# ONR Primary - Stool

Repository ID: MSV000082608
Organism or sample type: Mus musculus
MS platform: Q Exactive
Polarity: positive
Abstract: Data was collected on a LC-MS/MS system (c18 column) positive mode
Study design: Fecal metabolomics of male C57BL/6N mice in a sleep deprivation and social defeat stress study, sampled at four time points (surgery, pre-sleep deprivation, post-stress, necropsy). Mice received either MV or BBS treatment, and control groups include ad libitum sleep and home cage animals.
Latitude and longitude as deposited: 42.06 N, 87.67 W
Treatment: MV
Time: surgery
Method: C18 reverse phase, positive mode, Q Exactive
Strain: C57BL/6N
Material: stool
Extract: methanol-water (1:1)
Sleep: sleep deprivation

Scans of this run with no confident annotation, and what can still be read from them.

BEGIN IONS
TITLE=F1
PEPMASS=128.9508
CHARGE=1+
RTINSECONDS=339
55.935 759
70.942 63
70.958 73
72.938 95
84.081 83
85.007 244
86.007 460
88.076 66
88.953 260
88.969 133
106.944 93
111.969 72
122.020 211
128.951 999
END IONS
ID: Reads as inorganic or metal-containing ion. (p = 0.80)

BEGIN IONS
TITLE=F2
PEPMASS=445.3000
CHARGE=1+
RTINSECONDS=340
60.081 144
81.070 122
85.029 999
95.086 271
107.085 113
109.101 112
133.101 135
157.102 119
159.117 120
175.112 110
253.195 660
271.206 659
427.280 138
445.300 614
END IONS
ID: By mass alone: 159.117 C12H15+, 157.102 C12H13+, 133.101 C10H13+, 109.101 C8H13+, 107.085 C8H11+, 95.086 C7H11+, 85.029 C4H5O2+, 81.070 C6H9+, 60.081 C3H10N+. Commonly read as 85.029 (the acylcarnitine marker), though other structures fit. No formula scored well. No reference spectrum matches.

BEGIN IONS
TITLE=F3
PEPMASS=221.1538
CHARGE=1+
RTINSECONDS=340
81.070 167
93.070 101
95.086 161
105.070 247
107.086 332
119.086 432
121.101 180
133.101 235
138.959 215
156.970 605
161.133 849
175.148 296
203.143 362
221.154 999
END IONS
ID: C14H21O2+; most likely C14H20O2 as [M+H]+. No structure assigned. (p = 0.89).
Peak formulas, by exact mass: 81.070 = C6H9+ (C8H12O2 lost) | 93.070 = C7H9+ (C7H12O2 lost) | 95.086 = C7H11+ (C7H10O2 lost) | 105.070 = C8H9+ (C6H12O2 lost) | 107.086 = C8H11+ (C6H10O2 lost) | 119.086 = C9H11+ (C5H10O2 lost) | 121.101 = C9H13+ (C5H8O2 lost) | 133.101 = C10H13+ (C4H8O2 lost) | 161.133 = C12H17+ (C2H4O2 lost) | 175.148 = C13H19+ (CH2O2 lost) | 203.143 = C14H19O+ (H2O lost) | 221.154 = precursor

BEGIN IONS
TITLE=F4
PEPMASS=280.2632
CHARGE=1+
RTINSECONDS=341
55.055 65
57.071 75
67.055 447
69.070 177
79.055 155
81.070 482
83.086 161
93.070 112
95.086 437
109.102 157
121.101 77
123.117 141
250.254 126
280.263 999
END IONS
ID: A weak lead: SPB 18:2;O2, C18H35NO2, [M+H-H2O]+. (p = 0.64).
Peak formulas, by exact mass: 55.055 = C4H7+ | 57.071 = C4H9+ | 67.055 = C5H7+ | 69.070 = C5H9+ | 79.055 = C6H7+ | 81.070 = C6H9+ (C12H25NO lost) | 83.086 = C6H11+ (C12H23NO lost) | 93.070 = C7H9+ (C11H25NO lost) | 95.086 = C7H11+ (C11H23NO lost) | 109.102 = C8H13+ (C10H21NO lost) | 121.101 = C9H13+ (C9H21NO lost) | 123.117 = C9H15+ (C9H19NO lost) | 250.254 = C17H32N+ (CH2O lost) | 280.263 = precursor

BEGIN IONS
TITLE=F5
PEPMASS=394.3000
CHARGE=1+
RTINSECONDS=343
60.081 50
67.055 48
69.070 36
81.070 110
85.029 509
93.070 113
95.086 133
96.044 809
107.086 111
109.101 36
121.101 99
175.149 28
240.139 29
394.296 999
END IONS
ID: By mass alone: 121.101 C9H13+, 107.086 C8H11+, 96.044 C5H6NO+, 95.086 C7H11+, 93.070 C7H9+, 85.029 C4H5O2+, 81.070 C6H9+, 67.055 C5H7+, 60.081 C3H10N+. Commonly read as 85.029 (the acylcarnitine marker), though other structures fit. No formula scored well. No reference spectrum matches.

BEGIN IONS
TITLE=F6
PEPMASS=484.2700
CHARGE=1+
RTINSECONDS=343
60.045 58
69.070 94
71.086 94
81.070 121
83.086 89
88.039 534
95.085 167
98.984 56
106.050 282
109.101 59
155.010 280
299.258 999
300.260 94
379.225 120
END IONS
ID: By mass alone: 109.101 C8H13+, 106.050 C3H8NO3+, 95.085 C7H11+, 88.039 C3H6NO2+, 83.086 C6H11+, 81.070 C6H9+, 71.086 C5H11+, 69.070 C5H9+, 60.045 C2H6NO+. No formula scored well. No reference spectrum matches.

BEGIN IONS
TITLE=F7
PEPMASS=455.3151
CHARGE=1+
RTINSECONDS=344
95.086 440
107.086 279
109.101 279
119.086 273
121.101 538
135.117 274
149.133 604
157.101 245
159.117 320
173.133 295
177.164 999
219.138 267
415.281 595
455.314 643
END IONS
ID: C27H44NaO4+; most likely C27H44O4 as [M+Na]+. No structure assigned. This ion alone may not settle the call. (p = 0.83).
Peak formulas, by exact mass: 95.086 = C7H11+ | 107.086 = C8H11+ | 109.101 = C8H13+ | 119.086 = C9H11+ | 121.101 = C9H13+ | 135.117 = C10H15+ | 149.133 = C11H17+ | 157.101 = C12H13+ | 159.117 = C12H15+ | 173.133 = C13H17+ | 177.164 = C13H21+ | 219.138 = C14H19O2+ | 415.281 = C24H40NaO4+ (C3H4 lost) | 455.314 = precursor

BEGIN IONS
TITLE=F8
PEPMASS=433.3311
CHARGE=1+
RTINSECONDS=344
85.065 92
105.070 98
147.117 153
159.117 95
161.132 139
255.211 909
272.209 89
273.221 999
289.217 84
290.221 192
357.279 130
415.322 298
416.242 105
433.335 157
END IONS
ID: Tentatively Barbourgenin, CC1C2C(CC3C4CCC5CC(O)CCC5(C)C4CCC32C)OC12CCC(CO)CO2 or a related isomer (C27H44O4, [M+H]+). (p = 0.51).
Peak formulas, by exact mass: 85.065 = C5H9O+ | 105.070 = C8H9+ | 147.117 = C11H15+ | 159.117 = C12H15+ | 161.132 = C12H17+ | 255.211 = C19H27+ (C8H18O4 lost) | 273.221 = C19H29O+ (C8H16O3 lost) | 289.217 = C19H29O2+ (C8H16O2 lost) | 357.279 = C24H37O2+ (C3H8O2 lost) | 415.322 = C27H43O3+ (H2O lost) | 433.335 = precursor
Ranked candidates for C27H44O4 [M+H]+: 0.05 Barbourgenin, CC1C2C(CC3C4CCC5CC(O)CCC5(C)C4CCC32C)OC12CCC(CO)CO2 | 0.05 CC1COC(C2(O)OC3CC4C5CCC6CC(O)CCC6(C)C5CCC4(C)C3C2C)C1 | 0.90 not listed
